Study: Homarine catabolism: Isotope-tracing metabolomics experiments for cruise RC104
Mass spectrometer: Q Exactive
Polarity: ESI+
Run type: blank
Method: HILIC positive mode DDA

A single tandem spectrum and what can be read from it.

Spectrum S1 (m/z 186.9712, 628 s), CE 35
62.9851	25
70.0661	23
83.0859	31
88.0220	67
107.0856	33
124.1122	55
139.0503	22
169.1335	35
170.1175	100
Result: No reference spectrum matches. No formula scored well. The spectrum may be mixed.
